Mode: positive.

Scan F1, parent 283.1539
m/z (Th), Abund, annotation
251.128, 9, C14H19O4+ (loss of CH4O)
233.117, 13, C14H17O3+ (loss of CH6O2)
227.091, 12, C11H15O5+ (loss of C4H8)
223.133, 78, C13H19O3+ (loss of C2H4O2)
219.065, 11, 
209.081, 47, C11H13O4+ (loss of C4H10O)
205.122, 33, C13H17O2+ (loss of C2H6O3)
201.055, 9, 
191.107, 16, C12H15O2+ (loss of C3H8O3)
191.070, 20, 
187.112, 13, C13H15O+ (loss of C2H8O4)
181.122, 40, C11H17O2+
177.055, 9, 
173.060, 9, 
165.091, 35, C10H13O2+
163.075, 11, C10H11O2+
149.060, 50, C9H9O2+
145.101, 17, C11H13+
141.055, 27, C7H9O3+
139.112, 10, C9H15O+
139.075, 16, C8H11O2+
135.081, 9, C9H11O+
125.096, 100, C8H13O+
121.101, 9, C9H13+
109.065, 17, C7H9O+
107.086, 55, C8H11+
85.029, 19, C4H5O2+
83.086, 17, C6H11+
Best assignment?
Likely formula C15H22O5 ([M+H]+, ion C15H23O5+). (p = 0.85). Eluted at 7.9 min.

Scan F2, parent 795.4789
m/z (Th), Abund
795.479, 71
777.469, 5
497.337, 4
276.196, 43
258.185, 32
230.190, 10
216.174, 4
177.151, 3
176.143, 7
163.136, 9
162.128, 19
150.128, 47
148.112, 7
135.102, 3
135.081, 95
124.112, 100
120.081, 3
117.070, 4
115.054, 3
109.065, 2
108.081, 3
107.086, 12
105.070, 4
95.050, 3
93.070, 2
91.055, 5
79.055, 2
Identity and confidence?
Low-mass fragments fit 150.128 C10H16N+, 135.081 C9H11O+, 124.112 C8H14N+, 107.086 C8H11+, 91.055 C7H7+. No formula scored well. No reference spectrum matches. Eluted at 7.9 min.

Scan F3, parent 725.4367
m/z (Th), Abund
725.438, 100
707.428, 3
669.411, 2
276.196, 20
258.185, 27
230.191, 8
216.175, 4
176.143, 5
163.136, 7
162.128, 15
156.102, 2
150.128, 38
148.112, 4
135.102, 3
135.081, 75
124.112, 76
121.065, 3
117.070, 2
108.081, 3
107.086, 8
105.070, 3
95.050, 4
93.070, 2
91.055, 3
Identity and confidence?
Low-mass fragments fit 162.128 C11H16N+, 150.128 C10H16N+, 148.112 C10H14N+, 135.081 C9H11O+, 124.112 C8H14N+, 107.086 C8H11+. No formula scored well. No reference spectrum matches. Eluted at 8.0 min.

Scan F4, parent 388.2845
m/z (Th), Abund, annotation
388.285, 100, C24H38NO3+ precursor
370.274, 14, C24H36NO2+ (loss of H2O)
353.159, 5, 
339.144, 14, 
321.133, 7, 
311.150, 5, 
307.118, 6, 
293.138, 7, 
289.107, 5, 
279.123, 7, 
261.112, 9, 
247.097, 5, 
233.117, 6, C14H17O3+
219.102, 6, C13H15O3+
201.091, 5, C13H13O2+
185.133, 5, C14H17+
173.096, 5, C12H13O+
161.133, 12, C12H17+
150.128, 7, C10H16N+
137.120, 5, 
136.112, 6, C9H14N+
126.022, 13, 
119.086, 8, C9H11+
107.086, 5, C8H11+
105.070, 5, C8H9+
93.070, 7, C7H9+
91.055, 5, C7H7+
81.071, 5, C6H9+
What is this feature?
Likely formula C24H37NO3 ([M+H]+, ion C24H38NO3+). (p = 0.81). Eluted at 8.0 min.

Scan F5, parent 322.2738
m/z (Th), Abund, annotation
322.274, 100, C20H36NO2+ precursor
313.222, 6, 
305.175, 4, 
287.164, 3, 
254.211, 27, C15H28NO2+ (loss of C5H8)
252.196, 13, C15H26NO2+ (loss of C5H10)
237.180, 6, 
231.180, 9, 
229.183, 7, 
214.159, 12, 
198.149, 5, C11H20NO2+
186.149, 14, C10H20NO2+
184.133, 17, C10H18NO2+
166.159, 2, C11H20N+
147.081, 14, C10H11O+
135.044, 3, C8H7O2+
130.086, 13, C6H12NO2+
123.068, 2, 
119.086, 3, C9H11+
118.087, 18, C5H12NO2+
116.071, 4, C5H10NO2+
107.050, 2, C7H7O+
105.070, 7, C8H9+
101.060, 27, C5H9O2+
98.061, 4, C5H8NO+
91.055, 5, C7H7+
84.081, 19, C5H10N+
79.055, 2, C6H7+
Best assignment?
Ion formula probably C20H36NO2+. (p = 0.81). Eluted at 8.0 min.

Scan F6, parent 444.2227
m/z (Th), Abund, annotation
409.187, 44, C21H29O8+ (loss of H2O + NH3)
395.175, 100, 
395.131, 50, 
377.159, 92, 
367.178, 52, C19H27O7+ (loss of C2H7NO2)
363.144, 58, C19H23O7+ (loss of C2H11NO2)
349.165, 68, C19H25O6+ (loss of C2H9NO3)
345.133, 55, C19H21O6+ (loss of C2H13NO3)
335.150, 56, C18H23O6+
335.112, 42, 
331.154, 44, 
317.139, 82, C18H21O5+
317.102, 39, 
303.123, 44, 
299.128, 47, C18H19O4+
289.143, 45, 
285.112, 40, 
275.128, 50, 
271.133, 53, 
261.113, 37, 
257.117, 65, 
245.118, 39, 
231.102, 38, C14H15O3+
229.123, 47, C15H17O2+
203.107, 39, C13H15O2+
181.086, 39, C10H13O3+
173.096, 40, C12H13O+
105.070, 39, C8H9+
Identity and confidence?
Composition C21H34NO9+; not identified further. (p = 0.99). Eluted at 8.0 min.

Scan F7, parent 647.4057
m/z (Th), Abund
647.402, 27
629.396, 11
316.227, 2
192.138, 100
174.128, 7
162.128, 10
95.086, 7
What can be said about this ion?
Losses from the precursor: H2O to 629.396. Ranked ion formulas (unconfirmed): C39H55N2O6+ (score 0.80, explains 90%). If C39H55N2O6+: main product ions: 629.396 C39H53N2O5+, 192.138 C12H18NO+, 174.128 C12H16N+, 162.128 C11H16N+, 95.086 C7H11+. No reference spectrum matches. Eluted at 8.0 min.

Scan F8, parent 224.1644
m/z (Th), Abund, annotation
224.165, 100, C13H22NO2+ precursor
206.154, 66, C13H20NO+ (loss of H2O)
180.138, 1, 
178.123, 5, C11H16NO+ (loss of C2H6O)
164.107, 22, C10H14NO+ (loss of C3H8O)
163.099, 3, 
152.107, 4, C9H14NO+ (loss of C4H8O)
150.091, 3, 
148.076, 1, 
136.076, 2, 
What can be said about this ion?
Likely formula C13H21NO2 ([M+H]+, ion C13H22NO2+). (p = 0.86). Eluted at 8.0 min.

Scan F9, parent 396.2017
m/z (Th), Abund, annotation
379.176, 23, C20H27O7+ (loss of NH3)
361.165, 20, C20H25O6+ (loss of H2O + NH3)
354.192, 13, C18H28NO6+ (loss of C2H2O)
347.150, 22, C19H23O6+ (loss of CH7NO)
336.181, 79, C18H26NO5+ (loss of C2H4O2)
301.144, 18, C18H21O4+ (loss of C2H9NO3)
294.170, 36, 
277.144, 18, C16H21O4+
276.159, 100, 
262.144, 83, C15H20NO3+
245.117, 29, C15H17O3+
244.133, 15, 
234.149, 26, C14H20NO2+
233.117, 18, C14H17O3+
217.122, 38, C14H17O2+
205.123, 18, C13H17O2+
202.123, 28, C13H16NO+
201.091, 47, C13H13O2+
185.096, 28, C13H13O+
182.081, 22, C9H12NO3+
173.096, 34, C12H13O+
157.101, 36, C12H13+
155.107, 17, C9H15O2+
145.101, 59, C11H13+
140.071, 25, C7H10NO2+
122.060, 19, C7H8NO+
95.086, 87, C7H11+
80.050, 34, C5H6N+
Which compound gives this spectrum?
Composition C20H30NO7+; not identified further. Class: Carboxylic acids and derivatives. (p = 1.00). Eluted at 8.0 min.

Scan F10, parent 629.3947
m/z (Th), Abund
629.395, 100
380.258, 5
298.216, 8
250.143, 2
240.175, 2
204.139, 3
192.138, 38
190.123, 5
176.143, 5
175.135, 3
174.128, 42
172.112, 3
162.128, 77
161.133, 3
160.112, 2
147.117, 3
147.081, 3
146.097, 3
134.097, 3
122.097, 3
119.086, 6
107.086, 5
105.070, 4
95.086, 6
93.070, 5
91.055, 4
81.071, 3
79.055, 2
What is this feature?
Low-mass fragments fit 174.128 C12H16N+, 162.128 C11H16N+, 119.086 C9H11+, 107.086 C8H11+, 95.086 C7H11+, 93.070 C7H9+. No formula scored well. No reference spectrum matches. Eluted at 8.0 min.

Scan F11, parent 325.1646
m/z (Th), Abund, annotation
307.154, 10, C17H23O5+ (loss of H2O)
293.138, 19, 
275.128, 26, C16H19O4+ (loss of CH6O2)
265.143, 11, 
257.117, 24, C16H17O3+ (loss of CH8O3)
251.128, 36, C14H19O4+ (loss of C3H6O2)
247.133, 18, C15H19O3+ (loss of C2H6O3)
233.117, 100, C14H17O3+ (loss of C3H8O3)
229.123, 19, C15H17O2+ (loss of C2H8O4)
219.137, 8, 
215.107, 27, C14H15O2+
205.122, 50, C13H17O2+
191.107, 10, C12H15O2+
187.112, 25, C13H15O+
177.091, 27, C11H13O2+
173.096, 14, C12H13O+
167.070, 35, C9H11O3+
159.117, 12, C12H15+
145.101, 8, C11H13+
139.075, 14, C8H11O2+
137.060, 83, C8H9O2+
127.076, 18, C7H11O2+
125.060, 13, C7H9O2+
115.076, 10, C6H11O2+
109.065, 21, C7H9O+
99.045, 10, C5H7O2+
97.065, 13, C6H9O+
81.070, 15, C6H9+
Identity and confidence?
Likely formula C17H24O6 ([M+H]+, ion C17H25O6+). (p = 0.86). Eluted at 8.1 min.

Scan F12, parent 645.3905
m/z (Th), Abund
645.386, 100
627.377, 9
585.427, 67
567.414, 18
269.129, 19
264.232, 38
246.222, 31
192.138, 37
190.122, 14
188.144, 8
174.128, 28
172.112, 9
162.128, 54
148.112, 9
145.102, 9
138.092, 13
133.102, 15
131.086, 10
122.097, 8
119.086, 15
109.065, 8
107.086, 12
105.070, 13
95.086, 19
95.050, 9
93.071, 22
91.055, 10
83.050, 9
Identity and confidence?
Low-mass fragments fit 174.128 C12H16N+, 172.112 C12H14N+, 162.128 C11H16N+, 148.112 C10H14N+, 145.102 C11H13+, 138.092 C8H12NO+, 133.102 C10H13+, 131.086 C10H11+, 122.097 C8H12N+, 119.086 C9H11+, 109.065 C7H9O+, 107.086 C8H11+, 105.070 C8H9+, 95.086 C7H11+, 95.050 C6H7O+, 93.071 C7H9+, 91.055 C7H7+, 83.050 C5H7O+. Commonly read as 91.055 (benzyl or tropylium), though other structures fit. No formula scored well. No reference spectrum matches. Eluted at 8.1 min.

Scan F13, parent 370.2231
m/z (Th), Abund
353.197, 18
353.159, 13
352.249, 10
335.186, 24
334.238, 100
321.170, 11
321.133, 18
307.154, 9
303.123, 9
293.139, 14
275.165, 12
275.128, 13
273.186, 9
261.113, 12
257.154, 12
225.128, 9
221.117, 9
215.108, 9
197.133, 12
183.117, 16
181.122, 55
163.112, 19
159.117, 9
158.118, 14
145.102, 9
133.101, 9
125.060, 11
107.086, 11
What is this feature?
Losses from the precursor: NH3 to 353.197. Low-mass fragments fit 163.112 C11H15O+, 159.117 C12H15+, 158.118 C8H16NO2+, 145.102 C11H13+, 133.101 C10H13+, 125.060 C7H9O2+, 107.086 C8H11+. No formula scored well. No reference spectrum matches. Eluted at 8.1 min.

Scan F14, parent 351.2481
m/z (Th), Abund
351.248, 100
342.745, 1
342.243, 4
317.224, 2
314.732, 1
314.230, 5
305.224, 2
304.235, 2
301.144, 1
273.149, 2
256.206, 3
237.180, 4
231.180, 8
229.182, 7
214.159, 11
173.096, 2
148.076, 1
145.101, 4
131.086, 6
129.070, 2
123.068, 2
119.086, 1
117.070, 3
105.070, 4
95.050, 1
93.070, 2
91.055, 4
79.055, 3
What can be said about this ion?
Low-mass fragments fit 148.076 C9H10NO+, 145.101 C11H13+, 131.086 C10H11+, 129.070 C10H9+, 119.086 C9H11+, 117.070 C9H9+, 105.070 C8H9+, 95.050 C6H7O+, 93.070 C7H9+, 91.055 C7H7+, 79.055 C6H7+. Commonly read as 91.055 (benzyl or tropylium), though other structures fit. No formula scored well. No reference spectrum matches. Eluted at 8.1 min.

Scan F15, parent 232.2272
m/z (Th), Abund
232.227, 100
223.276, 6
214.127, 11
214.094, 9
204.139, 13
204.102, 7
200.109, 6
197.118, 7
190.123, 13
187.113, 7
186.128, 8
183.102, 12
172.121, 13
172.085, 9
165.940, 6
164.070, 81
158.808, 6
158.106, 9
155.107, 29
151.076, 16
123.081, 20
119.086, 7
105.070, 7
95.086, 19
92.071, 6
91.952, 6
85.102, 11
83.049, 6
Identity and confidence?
Ion formula probably C13H30NO2+. A better scan would help confirm this. Eluted at 8.1 min.

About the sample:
Source given for the study: environmental samples
Instrument: Q Exactive
Extract: solid-phase extraction, PPL cartridge
Material: seawater dissolved organic matter
Setting: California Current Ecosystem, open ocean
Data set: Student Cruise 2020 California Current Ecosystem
